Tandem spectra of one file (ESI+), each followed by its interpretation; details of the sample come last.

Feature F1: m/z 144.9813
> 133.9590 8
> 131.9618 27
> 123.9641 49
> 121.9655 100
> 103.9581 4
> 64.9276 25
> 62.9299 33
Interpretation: Likely inorganic or metal-containing ion. Confidence 0.80. Retention time: 790 s.

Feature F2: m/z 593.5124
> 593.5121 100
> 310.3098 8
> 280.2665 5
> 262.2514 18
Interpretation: The ion is C35H70NaO5+. Another ion of the same compound would help confirm this. Retention time: 739 s.

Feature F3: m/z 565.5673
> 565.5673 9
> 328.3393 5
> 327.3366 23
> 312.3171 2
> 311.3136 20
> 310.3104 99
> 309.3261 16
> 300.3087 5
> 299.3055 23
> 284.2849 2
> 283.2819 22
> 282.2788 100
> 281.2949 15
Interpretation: Likely N-[2-(hexadecanoylamino)ethyl]octadecanamide, CCCCCCCCCCCCCCCCCC(=O)NCCNC(=O)CCCCCCCCCCCCCCC or a close isomer (C36H72N2O2, [M+H]+). Class: Fatty Acyls. Confidence 0.73. Retention time: 771 s.
Peaks: m/z 565.5673 C36H73N2O2+ (precursor); m/z 327.3366 C20H43N2O+; m/z 310.3104 C20H40NO+; m/z 309.3261 C20H41N2+; m/z 299.3055 C18H39N2O+; m/z 282.2788 C18H36NO+; m/z 281.2949 C18H37N2+
Possible structures for C36H72N2O2 [M+H]+ (probability): N-[2-(hexadecanoylamino)ethyl]octadecanamide, CCCCCCCCCCCCCCCCCC(=O)NCCNC(=O)CCCCCCCCCCCCCCC (0.73); other (0.27)

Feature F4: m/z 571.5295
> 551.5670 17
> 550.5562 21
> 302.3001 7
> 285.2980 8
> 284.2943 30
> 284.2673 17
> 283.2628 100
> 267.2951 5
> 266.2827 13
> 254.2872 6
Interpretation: [M+H]+ of C35H70O5; a weak lead is 2-[2-(2-tridecoxyethoxy)ethoxy]ethyl hexadecanoate, CCCCCCCCCCCCCCCC(=O)OCCOCCOCCOCCCCCCCCCCCCC or something close to it. Confidence 0.70. Retention time: 742 s.
Peaks: m/z 283.2628 C18H35O2+
Possible structures for C35H70O5 [M+H]+ (probability): 2-[2-(2-tridecoxyethoxy)ethoxy]ethyl hexadecanoate, CCCCCCCCCCCCCCCC(=O)OCCOCCOCCOCCCCCCCCCCCCC (0.70); other (0.30)

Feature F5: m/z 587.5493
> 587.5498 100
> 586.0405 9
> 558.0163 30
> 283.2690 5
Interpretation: The ion is C36H72N2NaO2+. Another ion of the same compound would help confirm this. Retention time: 769 s.

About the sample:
Source: Homo sapiens
Instrument: maXis
Study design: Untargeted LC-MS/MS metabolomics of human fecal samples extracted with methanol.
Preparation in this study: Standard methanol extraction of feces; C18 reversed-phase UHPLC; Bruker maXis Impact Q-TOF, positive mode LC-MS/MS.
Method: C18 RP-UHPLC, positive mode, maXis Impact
Material: feces
Extract: methanol
Data set: DDW fecal samples
Keywords: human, fecal
MassIVE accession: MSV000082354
